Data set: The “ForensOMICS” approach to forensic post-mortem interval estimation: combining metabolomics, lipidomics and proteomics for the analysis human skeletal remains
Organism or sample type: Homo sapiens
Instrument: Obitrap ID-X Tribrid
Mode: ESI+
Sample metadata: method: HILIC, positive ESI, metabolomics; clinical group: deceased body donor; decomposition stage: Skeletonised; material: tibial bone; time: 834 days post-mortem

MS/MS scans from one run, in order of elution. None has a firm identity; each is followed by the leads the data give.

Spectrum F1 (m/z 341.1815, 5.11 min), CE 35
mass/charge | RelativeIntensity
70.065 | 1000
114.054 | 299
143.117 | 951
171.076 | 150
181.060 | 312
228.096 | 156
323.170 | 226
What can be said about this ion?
Tentative composition C15H25N4O5+.
Assigned peaks: m/z 323.170 C15H23N4O4+ | m/z 228.096 C9H14N3O4+ | m/z 181.060 C8H9N2O3+ | m/z 171.076 C7H11N2O3+ | m/z 143.117 C7H15N2O+ | m/z 114.054 C5H8NO2+ | m/z 70.065 C4H8N+

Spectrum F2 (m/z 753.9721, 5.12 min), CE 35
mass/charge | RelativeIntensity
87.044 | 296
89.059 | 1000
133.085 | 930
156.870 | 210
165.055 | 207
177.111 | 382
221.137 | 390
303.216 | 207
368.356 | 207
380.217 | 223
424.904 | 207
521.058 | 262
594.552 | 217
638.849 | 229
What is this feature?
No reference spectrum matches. Formula: undetermined. The spectrum may be mixed.

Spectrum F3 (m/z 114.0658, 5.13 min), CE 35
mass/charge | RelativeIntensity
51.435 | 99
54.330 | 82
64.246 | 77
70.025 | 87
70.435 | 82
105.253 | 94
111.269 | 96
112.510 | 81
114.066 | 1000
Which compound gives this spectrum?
Tentative composition C4H8N3O+. This scan alone may not settle the call.

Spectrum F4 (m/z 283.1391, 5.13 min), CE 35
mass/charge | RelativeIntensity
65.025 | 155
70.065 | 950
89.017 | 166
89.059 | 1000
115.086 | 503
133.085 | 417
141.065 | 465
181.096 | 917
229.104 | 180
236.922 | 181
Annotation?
Tentative composition C12H19N4O4+. The spectrum may be mixed.
Assigned peaks: m/z 229.104 C9H15N3O4+• | m/z 181.096 C9H13N2O2+ | m/z 141.065 C6H9N2O2+ | m/z 133.085 C6H13O3+ | m/z 115.086 C5H11N2O+ | m/z 89.059 C4H9O2+ | m/z 70.065 C4H8N+

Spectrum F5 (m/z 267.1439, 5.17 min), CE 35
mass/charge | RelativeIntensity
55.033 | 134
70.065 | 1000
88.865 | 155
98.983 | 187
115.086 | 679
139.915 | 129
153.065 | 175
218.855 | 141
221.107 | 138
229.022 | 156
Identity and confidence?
Tentative composition C12H19N4O3+. This scan alone may not settle the call.
Assigned peaks: m/z 153.065 C7H9N2O2+ | m/z 115.086 C5H11N2O+ | m/z 70.065 C4H8N+

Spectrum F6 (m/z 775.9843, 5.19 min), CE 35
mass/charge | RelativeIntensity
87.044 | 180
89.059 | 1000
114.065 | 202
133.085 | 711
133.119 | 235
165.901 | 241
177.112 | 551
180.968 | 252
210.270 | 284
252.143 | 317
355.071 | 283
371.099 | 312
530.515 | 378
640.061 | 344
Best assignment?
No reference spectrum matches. Formula: undetermined. The spectrum may be mixed.

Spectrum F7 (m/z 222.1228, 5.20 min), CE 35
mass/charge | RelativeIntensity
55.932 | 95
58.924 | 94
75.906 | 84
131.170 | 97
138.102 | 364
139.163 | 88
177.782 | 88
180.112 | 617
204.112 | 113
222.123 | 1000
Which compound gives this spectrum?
Tentative composition C11H16N3O2+.
Assigned peaks: m/z 222.123 C11H16N3O2+ precursor | m/z 204.112 C11H14N3O+ | m/z 180.112 C9H14N3O+ | m/z 138.102 C7H12N3+
Chance of each structure for C11H15N3O2 [M+H]+: N-(5-morpholin-4-yl-2-pyridinyl)acetamide, CC(=O)Nc1ccc(N2CCOCC2)cn1 26% | N-(5-acetamido-2,6-dimethyl-3-pyridinyl)acetamide, CC(=O)Nc1cc(NC(C)=O)c(C)nc1C 15% | something else 59%

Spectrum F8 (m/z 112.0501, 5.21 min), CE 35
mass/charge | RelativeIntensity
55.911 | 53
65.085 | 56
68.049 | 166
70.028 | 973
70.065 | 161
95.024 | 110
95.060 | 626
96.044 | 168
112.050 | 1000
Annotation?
Likely formula C4H5N3O ([M+H]+, ion C4H6N3O+).

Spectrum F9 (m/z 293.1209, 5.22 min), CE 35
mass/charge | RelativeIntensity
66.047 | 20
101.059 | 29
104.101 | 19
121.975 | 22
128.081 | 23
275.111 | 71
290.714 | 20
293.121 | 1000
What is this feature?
Tentative composition C11H18N4NaO4+. This scan alone may not settle the call.
Assigned peaks: m/z 293.121 C11H18N4NaO4+ precursor | m/z 275.111 C11H16N4NaO3+ | m/z 128.081 C5H10N3O+ | m/z 101.059 C5H9O2+

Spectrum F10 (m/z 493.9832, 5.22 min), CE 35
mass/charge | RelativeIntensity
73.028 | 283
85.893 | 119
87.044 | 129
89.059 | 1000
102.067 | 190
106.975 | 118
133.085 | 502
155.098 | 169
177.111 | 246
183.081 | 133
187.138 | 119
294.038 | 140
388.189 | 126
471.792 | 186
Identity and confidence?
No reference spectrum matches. Formula: undetermined. The spectrum may be mixed.

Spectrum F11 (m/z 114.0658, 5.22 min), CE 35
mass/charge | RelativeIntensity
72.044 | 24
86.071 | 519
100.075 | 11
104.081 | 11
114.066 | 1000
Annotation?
[M+H]+ of C4H7N3O; best candidate, uncertain: Creatinine, CN1CC(=O)NC1=N. Class: Carboxylic acids and derivatives.
Assigned peaks: m/z 114.066 C4H8N3O+ precursor | m/z 86.071 C3H8N3+ | m/z 72.044 C3H6NO+
Chance of each structure: Creatinine, CN1CC(=O)NC1=N as [M+H]+ 53% | Creatine, CN(CC(=O)O)C(=N)N as [M+H-H2O]+ 7% | something else 40%

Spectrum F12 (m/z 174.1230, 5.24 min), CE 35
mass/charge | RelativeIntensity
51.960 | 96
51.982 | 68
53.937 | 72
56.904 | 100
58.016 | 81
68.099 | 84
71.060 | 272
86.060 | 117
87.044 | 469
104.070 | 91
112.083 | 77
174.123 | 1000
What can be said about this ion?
Likely formula C7H15N3O2 ([M+H]+, ion C7H16N3O2+).
Assigned peaks: m/z 174.123 C7H16N3O2+ precursor | m/z 104.070 C4H10NO2+ | m/z 87.044 C4H7O2+ | m/z 86.060 C4H8NO+ | m/z 71.060 C3H7N2+
Chance of each structure for C7H15N3O2 [M+H]+: 4-[[amino(dimethylamino)methylidene]amino]butanoic acid, CN(C)C(N)=NCCCC(=O)O 13% | something else 87%

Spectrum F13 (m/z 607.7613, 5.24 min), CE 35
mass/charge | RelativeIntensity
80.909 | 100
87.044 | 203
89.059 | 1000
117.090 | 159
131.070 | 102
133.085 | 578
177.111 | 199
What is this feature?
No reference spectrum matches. Formula: undetermined. The spectrum may be mixed.

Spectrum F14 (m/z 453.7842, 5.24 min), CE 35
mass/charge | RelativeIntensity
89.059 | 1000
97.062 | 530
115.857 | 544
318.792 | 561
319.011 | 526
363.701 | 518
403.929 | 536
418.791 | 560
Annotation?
Likely inorganic or metal-containing ion.

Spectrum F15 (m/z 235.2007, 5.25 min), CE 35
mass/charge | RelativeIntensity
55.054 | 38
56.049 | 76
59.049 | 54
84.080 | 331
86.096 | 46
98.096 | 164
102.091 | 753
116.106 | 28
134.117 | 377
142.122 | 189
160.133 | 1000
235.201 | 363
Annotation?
[M+H]+ of C11H26N2O3; best candidate, uncertain: 1-[2-[bis(2-hydroxypropyl)amino]ethylamino]propan-2-ol, CC(O)CNCCN(CC(C)O)CC(C)O.
Assigned peaks: m/z 235.201 C11H27N2O3+ precursor | m/z 160.133 C8H18NO2+ | m/z 142.122 C8H16NO+ | m/z 134.117 C6H16NO2+ | m/z 102.091 C5H12NO+ | m/z 98.096 C6H12N+ | m/z 86.096 C5H12N+ | m/z 84.080 C5H10N+ | m/z 59.049 C3H7O+ | m/z 56.049 C3H6N+
Chance of each structure for C11H26N2O3 [M+H]+: 1-[2-[bis(2-hydroxypropyl)amino]ethylamino]propan-2-ol, CC(O)CNCCN(CC(C)O)CC(C)O 60% | something else 40%

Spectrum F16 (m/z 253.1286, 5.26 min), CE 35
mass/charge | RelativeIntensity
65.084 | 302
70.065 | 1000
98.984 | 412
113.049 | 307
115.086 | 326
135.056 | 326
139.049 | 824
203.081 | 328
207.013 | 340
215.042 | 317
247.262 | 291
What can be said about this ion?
Tentative composition C11H17N4O3+.

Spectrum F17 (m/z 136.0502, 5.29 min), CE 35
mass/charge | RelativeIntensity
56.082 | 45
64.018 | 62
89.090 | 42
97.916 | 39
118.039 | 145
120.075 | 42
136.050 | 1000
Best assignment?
Likely formula C6H5N3O ([M+H]+, ion C6H6N3O+).
Assigned peaks: m/z 136.050 C6H6N3O+ precursor | m/z 118.039 C6H4N3+ | m/z 64.018 C4H2N+
Chance of each structure for C6H5N3O [M+H]+: 1-oxido-1H-pyrazolo[4,5-b]pyridin-1-ium, [O-][NH+]1N=Cc2ncccc21 18% | 1H-[1,2]oxazolo[4,3-c]pyridin-4-imine, N=c1nccc2[nH]occ1-2 10% | 1H-pyrazolo[3,4-b]pyridin-4-ol, Oc1ccnc2[nH]ncc12 7% | 3H-Imidazo[4,5-b]pyridine, 4-oxide, On1cccc2ncnc1-2 4% | something else 61%

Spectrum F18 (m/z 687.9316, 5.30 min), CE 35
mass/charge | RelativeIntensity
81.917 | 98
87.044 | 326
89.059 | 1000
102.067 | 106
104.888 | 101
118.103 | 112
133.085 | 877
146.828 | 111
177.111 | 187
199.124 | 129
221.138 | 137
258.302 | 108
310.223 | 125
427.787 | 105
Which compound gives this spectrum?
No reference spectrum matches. Formula: undetermined. The spectrum may be mixed.

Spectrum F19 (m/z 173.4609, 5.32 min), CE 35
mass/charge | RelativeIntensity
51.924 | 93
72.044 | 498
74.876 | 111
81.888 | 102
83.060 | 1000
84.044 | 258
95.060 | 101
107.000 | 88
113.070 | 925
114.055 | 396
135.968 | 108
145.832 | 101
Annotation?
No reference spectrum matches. Formula: undetermined. The spectrum may be mixed.

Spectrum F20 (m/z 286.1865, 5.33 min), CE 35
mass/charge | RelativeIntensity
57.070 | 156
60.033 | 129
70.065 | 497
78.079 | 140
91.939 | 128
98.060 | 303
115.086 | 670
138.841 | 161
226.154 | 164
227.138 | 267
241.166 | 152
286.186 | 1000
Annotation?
Tentative composition C12H24N5O3+. This scan alone may not settle the call.
Assigned peaks: m/z 286.186 C12H24N5O3+ precursor | m/z 241.166 C11H21N4O2+ | m/z 227.138 C11H19N2O3+ | m/z 226.154 C11H20N3O2+ | m/z 115.086 C5H11N2O+ | m/z 98.060 C5H8NO+ | m/z 70.065 C4H8N+ | m/z 57.070 C4H9+

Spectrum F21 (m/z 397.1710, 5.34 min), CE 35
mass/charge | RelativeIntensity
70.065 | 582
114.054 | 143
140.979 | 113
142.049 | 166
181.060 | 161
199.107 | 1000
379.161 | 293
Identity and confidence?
Tentative composition C17H25N4O7+.
Assigned peaks: m/z 199.107 C9H15N2O3+ | m/z 181.060 C8H9N2O3+ | m/z 142.049 C6H8NO3+ | m/z 114.054 C5H8NO2+ | m/z 70.065 C4H8N+

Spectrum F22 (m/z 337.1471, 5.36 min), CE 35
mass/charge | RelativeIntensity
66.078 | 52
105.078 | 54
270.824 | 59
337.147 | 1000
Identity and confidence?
Composition C13H22N4NaO5+; not identified further. Another ion of the same compound would help confirm this.

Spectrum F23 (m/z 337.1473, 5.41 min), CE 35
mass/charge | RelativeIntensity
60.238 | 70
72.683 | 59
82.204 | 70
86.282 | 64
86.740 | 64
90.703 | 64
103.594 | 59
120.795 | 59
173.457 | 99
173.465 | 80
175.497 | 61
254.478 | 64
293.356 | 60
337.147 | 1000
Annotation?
Composition C13H22N4NaO5+; not identified further. Another ion of the same compound would help confirm this.

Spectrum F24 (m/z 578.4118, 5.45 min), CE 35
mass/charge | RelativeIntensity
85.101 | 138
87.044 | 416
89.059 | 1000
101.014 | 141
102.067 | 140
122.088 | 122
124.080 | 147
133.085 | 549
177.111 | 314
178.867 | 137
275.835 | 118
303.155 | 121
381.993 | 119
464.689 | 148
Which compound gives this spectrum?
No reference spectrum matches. Formula: undetermined. The spectrum may be mixed.

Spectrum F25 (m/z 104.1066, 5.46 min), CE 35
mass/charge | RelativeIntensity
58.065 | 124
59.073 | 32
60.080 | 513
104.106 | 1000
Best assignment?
Tentatively Choline, C[N+](C)(C)CCO or a related isomer (C5H14NO, [M]+). Class: Organonitrogen compounds.
Assigned peaks: m/z 104.106 C5H14NO+ precursor | m/z 60.080 C3H10N+ | m/z 58.065 C3H8N+
Chance of each structure for C5H14NO [M]+: Choline, C[N+](C)(C)CCO 47% | something else 53%

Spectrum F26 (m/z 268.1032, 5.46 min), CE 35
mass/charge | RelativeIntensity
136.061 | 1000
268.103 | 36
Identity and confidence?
Tentatively Adenosine, Nc1ncnc2c1ncn2C1OC(CO)C(O)C1O or a related isomer (C10H13N5O4, [M+H]+).
Assigned peaks: m/z 268.103 C10H14N5O4+ precursor | m/z 136.061 C5H6N5+
Chance of each structure for C10H13N5O4 [M+H]+: 2-(hydroxymethyl)-5-(2-imino-1H-purin-9-yl)oxolane-3,4-diol, N=c1nc2c(c[nH]1)ncn2C1OC(CO)C(O)C1O 16% | Adenosine, Nc1ncnc2c1ncn2C1OC(CO)C(O)C1O 10% | 2-(6-aminopurin-9-yl)-5-methoxyoxolane-3,4-diol, COC1OC(n2cnc3c(N)ncnc32)C(O)C1O 5% | something else 69%

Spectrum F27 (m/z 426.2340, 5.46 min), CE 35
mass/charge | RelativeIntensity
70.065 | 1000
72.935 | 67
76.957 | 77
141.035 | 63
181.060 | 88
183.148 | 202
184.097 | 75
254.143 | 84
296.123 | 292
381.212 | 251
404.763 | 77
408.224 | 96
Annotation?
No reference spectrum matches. Formula: undetermined. Precursor loses CH3NO to 381.212.

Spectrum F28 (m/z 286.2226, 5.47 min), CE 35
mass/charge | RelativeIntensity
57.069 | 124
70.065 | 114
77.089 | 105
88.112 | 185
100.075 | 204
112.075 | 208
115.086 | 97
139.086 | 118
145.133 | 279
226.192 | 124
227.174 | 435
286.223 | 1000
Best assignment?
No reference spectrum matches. Formula: undetermined.

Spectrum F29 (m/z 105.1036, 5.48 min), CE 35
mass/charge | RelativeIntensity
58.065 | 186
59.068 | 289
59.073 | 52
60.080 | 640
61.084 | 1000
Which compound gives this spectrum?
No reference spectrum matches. Formula: undetermined. The spectrum may be mixed.
